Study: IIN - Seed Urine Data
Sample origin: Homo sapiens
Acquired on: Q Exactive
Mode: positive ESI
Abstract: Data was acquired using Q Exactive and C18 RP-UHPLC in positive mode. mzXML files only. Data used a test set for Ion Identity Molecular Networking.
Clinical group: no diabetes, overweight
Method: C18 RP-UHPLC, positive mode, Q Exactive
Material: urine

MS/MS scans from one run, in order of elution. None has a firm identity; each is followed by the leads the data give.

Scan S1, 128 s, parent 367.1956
307.0660 22, 209.0805 40, 202.1187 23, 191.0696 24 "C11H11O3+", 175.0965 100 "C8H15O4+", 169.1336 21, 157.0861 65 "C8H13O3+", 155.1065 66 "C9H15O2+", 149.0596 54 "C9H9O2+", 137.0959 32 "C9H13O+", 114.0659 29, 111.0441 50 "C6H7O2+", 100.0755 24, 99.0442 27 "C5H7O2+", 95.0854 28 "C7H11+", 89.0597 60 "C4H9O2+", 87.0442 60 "C4H7O2+", 69.0338 25 "C4H5O+"
Result: Ion formula probably C16H31O9+. Confidence 0.59.

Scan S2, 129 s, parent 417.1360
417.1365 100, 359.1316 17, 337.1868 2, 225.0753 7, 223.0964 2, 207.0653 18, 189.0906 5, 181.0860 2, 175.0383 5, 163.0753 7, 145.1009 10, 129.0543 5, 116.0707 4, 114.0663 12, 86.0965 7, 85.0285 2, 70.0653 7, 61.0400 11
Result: Low-mass fragments fit 145.1009 C11H13+, 116.0707 C5H10NO2+, 114.0663 C4H8N3O+, 86.0965 C5H12N+, 85.0285 C4H5O2+, 70.0653 C4H8N+. Often a marker: 86.0965 (leucine or isoleucine immonium), 70.0653 (proline immonium); isomers are possible. Candidate ion formulas, none certain: C14H21N6O9+ (score 0.30, explains 97%).

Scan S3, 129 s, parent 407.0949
389.1349 6, 323.1957 13, 323.0212 9, 305.0103 20, 262.9897 15, 244.9793 6, 237.0508 6, 231.0627 100 "C11H12NaO4+", 199.0278 12, 197.1284 7, 195.1381 10, 181.0170 6, 177.1274 7 "C12H17O+", 135.1165 6 "C10H15+", 114.0664 6, 86.0964 6, 85.0285 11 "C4H5O2+", 61.0401 9
Result: Likely formula C17H20O10 ([M+Na]+, ion C17H20NaO10+). Confidence 0.76.
